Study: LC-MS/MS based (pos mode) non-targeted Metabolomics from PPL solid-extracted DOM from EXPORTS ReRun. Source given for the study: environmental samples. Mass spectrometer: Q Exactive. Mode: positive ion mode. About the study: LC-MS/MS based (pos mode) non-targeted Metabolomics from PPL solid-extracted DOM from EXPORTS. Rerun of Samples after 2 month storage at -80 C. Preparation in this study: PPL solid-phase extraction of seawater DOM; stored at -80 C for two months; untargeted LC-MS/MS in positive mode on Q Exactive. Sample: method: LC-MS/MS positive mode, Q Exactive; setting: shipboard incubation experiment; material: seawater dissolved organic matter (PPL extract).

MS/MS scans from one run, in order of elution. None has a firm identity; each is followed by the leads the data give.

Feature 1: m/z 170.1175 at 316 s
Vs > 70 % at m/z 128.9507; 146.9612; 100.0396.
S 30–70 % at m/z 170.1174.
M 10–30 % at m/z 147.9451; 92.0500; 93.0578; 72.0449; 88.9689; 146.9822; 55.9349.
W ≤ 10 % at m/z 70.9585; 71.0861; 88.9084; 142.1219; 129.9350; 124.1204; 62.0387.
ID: Composition C9H16NO2+; not identified further. Possibly formed in the source.

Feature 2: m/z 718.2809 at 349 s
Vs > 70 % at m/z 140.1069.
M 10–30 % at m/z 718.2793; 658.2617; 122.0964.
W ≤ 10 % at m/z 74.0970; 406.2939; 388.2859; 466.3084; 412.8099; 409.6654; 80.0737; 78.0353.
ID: Neutral losses: C2H4O2 to 658.2617. Fragments with one fitting formula: 140.1069 C8H14NO+, 122.0964 C8H12N+, 74.0970 C4H12N+. No confident formula. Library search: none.

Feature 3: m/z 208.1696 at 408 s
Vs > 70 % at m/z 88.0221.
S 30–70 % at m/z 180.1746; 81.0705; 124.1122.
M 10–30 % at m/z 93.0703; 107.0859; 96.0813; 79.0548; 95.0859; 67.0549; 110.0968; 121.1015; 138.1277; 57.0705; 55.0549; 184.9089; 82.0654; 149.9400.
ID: Composition C13H22NO+; not identified further.
Peak assignments: 180.1746: C12H22N+ (CO lost); 138.1277: C9H16N+ (C4H6O lost); 124.1122: C8H14N+ (C5H8O lost); 121.1015: C9H13+ (C4H9NO lost); 110.0968: C7H12N+ (C6H10O lost); 107.0859: C8H11+; 96.0813: C6H10N+; 95.0859: C7H11+; 93.0703: C7H9+; 82.0654: C5H8N+; 81.0705: C6H9+; 79.0548: C6H7+; 67.0549: C5H7+; 57.0705: C4H9+; 55.0549: C4H7+

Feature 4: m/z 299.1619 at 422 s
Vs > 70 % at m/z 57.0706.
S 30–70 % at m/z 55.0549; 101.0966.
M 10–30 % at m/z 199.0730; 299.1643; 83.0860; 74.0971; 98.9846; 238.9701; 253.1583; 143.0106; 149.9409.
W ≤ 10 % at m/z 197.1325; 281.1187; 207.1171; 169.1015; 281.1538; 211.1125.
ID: [M+H]+ of C12H27O6P; best candidate, uncertain: Bis(2-butoxyethyl) hydrogen phosphate, CCCCOCCOP(=O)(O)OCCOCCCC. Class: Organic phosphoric acids and derivatives.
Structure candidates for C12H27O6P [M+H]+, most likely first: 0.58 Bis(2-butoxyethyl) hydrogen phosphate, CCCCOCCOP(=O)(O)OCCOCCCC; 0.04 bis[2-(2-methylpropoxy)ethyl] hydrogen phosphate, CC(C)COCCOP(=O)(O)OCCOCC(C)C; 0.38 not listed
Peak assignments: 299.1643: precursor; 199.0730: C6H16O5P+; 143.0106: C2H8O5P+; 101.0966: C6H13O+; 98.9846: H4O4P+; 83.0860: C6H11+; 57.0706: C4H9+; 55.0549: C4H7+

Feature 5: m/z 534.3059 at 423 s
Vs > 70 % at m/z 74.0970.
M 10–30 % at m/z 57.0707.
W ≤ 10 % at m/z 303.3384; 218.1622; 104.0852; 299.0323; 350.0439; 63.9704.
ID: Fragments with one fitting formula: 74.0970 C4H12N+. Candidate ion formulas, none certain: C29H44NO8+, score 0.38. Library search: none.

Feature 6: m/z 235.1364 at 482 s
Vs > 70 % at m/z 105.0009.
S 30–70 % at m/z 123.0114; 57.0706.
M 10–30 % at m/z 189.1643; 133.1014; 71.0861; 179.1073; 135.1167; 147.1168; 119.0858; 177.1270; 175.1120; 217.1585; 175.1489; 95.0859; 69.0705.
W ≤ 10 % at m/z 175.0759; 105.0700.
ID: Fragments with one fitting formula: 71.0861 C5H11+. No confident formula. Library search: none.

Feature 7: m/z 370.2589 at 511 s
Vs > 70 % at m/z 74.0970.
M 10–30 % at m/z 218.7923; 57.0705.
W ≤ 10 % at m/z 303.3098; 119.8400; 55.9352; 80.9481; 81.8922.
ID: Composition C20H36NO5+; not identified further. This scan alone may not settle the call.
Peak assignments: 74.0970: C4H12N+; 57.0705: C4H9+

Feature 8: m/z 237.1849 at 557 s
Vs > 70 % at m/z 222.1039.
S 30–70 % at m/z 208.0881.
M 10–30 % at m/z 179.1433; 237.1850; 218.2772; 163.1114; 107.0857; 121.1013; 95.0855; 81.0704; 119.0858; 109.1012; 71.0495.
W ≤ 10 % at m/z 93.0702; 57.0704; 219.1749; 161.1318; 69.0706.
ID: Composition C15H25O2+; not identified further.

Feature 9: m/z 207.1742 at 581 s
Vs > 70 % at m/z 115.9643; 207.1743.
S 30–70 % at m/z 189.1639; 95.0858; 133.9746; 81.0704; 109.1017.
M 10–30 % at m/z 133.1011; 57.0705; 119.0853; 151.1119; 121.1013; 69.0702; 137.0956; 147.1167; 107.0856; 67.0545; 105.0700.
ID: C14H23O+; most likely C14H22O as [M+H]+. No structure assigned.
Peak assignments: 207.1743: precursor; 189.1639: C14H21+ (H2O lost); 151.1119: C10H15O+ (C4H8 lost); 147.1167: C11H15+ (C3H8O lost); 137.0956: C9H13O+ (C5H10 lost); 133.1011: C10H13+ (C4H10O lost); 121.1013: C9H13+ (C5H10O lost); 119.0853: C9H11+ (C5H12O lost); 109.1017: C8H13+ (C6H10O lost); 107.0856: C8H11+; 105.0700: C8H9+; 95.0858: C7H11+; 81.0704: C6H9+; 69.0702: C5H9+; 67.0545: C5H7+; 57.0705: C4H9+

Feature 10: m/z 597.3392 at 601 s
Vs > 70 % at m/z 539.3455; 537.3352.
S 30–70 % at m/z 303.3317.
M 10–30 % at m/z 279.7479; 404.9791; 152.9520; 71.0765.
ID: Composition C30H54KO9+; not identified further. This ion alone may not settle the call.

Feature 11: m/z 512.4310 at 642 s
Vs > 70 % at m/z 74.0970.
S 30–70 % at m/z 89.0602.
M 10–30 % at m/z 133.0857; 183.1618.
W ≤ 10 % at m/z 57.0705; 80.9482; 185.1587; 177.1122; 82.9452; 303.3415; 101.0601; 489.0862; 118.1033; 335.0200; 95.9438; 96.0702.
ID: Best ion formula, uncertain: C30H58NO5+. This spectrum alone may not be enough to confirm it.
Peak assignments: 74.0970: C4H12N+; 57.0705: C4H9+

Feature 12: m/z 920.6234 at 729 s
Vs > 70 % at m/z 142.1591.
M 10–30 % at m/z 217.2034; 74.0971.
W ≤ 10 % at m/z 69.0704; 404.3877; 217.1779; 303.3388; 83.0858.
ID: Fragments with one fitting formula: 142.1591 C9H20N+, 74.0971 C4H12N+, 69.0704 C5H9+. No confident formula. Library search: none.
